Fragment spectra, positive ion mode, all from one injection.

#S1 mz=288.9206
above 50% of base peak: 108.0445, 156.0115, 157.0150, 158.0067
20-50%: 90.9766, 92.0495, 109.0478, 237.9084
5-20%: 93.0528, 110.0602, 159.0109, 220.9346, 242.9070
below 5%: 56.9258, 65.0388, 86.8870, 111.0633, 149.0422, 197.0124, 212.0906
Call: Reads as inorganic or metal-containing ion. This scan alone may not settle the call. Retention 2.1 min.

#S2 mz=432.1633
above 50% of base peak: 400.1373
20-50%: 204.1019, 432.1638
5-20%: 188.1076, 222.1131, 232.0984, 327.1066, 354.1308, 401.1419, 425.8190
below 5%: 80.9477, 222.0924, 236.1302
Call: Mass differences fit CH4O to 400.1373. Ion C20H27NNaO8+, likely [M+Na]+ of C20H27NO8; structure open. This ion alone may not settle the call. Retention 2.7 min.

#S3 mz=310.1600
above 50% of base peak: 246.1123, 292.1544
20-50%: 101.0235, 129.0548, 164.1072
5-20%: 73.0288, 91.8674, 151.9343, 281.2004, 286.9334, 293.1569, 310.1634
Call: Small ions: 164.1072 C10H14NO+, 129.0548 C6H9O3+, 101.0235 C4H5O3+, 73.0288 C3H5O2+. No confident formula. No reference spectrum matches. Retention 1.4 min.

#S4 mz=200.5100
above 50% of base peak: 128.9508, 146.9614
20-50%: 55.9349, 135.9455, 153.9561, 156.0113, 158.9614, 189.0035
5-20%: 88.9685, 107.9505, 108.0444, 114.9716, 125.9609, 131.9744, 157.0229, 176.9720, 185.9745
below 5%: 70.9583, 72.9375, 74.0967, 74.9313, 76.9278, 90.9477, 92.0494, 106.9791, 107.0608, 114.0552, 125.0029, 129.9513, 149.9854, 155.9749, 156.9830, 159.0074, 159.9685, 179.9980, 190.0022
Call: Reads as inorganic or metal-containing ion. Retention 2.2 min.

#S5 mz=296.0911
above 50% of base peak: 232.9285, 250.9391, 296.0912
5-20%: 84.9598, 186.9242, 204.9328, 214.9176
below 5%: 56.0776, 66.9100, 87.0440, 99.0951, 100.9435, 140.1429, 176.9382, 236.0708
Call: Reads as inorganic or metal-containing ion. Retention 2.1 min.

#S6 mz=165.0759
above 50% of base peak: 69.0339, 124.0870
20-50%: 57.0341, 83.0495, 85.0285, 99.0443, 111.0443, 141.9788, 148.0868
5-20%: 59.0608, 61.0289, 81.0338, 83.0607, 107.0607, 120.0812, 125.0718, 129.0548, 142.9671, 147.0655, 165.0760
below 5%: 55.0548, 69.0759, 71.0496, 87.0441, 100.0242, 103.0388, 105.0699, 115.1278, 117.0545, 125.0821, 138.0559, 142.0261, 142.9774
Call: Mass differences fit H2O to 147.0655, 2 H2O to 129.0548, 3 H2O to 111.0443. Small ions: 147.0655 C6H11O4+, 107.0607 C6H7N2+, 99.0443 C5H7O2+, 83.0607 C4H7N2+, 61.0289 C2H5O2+, 59.0608 C2H7N2+, 57.0341 C3H5O+. No confident formula. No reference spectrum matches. Retention 2.7 min.

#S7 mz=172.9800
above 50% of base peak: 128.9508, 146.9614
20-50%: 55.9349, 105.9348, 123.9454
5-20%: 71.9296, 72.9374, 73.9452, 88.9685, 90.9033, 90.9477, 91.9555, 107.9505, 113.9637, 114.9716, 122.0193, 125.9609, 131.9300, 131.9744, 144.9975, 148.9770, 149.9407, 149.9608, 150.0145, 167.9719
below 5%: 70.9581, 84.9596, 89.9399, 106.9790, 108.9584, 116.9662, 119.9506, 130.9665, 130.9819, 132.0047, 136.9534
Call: Reads as inorganic or metal-containing ion. Retention 0.3 min.

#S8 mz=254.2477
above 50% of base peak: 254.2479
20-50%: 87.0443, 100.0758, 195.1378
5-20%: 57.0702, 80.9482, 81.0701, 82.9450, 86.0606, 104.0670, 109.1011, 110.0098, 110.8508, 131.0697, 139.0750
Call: Ion formula C16H32NO+; adduct and structure open. This scan alone may not settle the call. Retention 3.6 min.

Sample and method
Mass spectrometer: Q Exactive
Preparation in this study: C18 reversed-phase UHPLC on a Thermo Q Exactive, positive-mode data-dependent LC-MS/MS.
Run details: method: C18 reversed-phase UHPLC, Q Exactive, positive mode; material: standard mix; run type: standard
Project: EMP 500 Metabolomics
Accession: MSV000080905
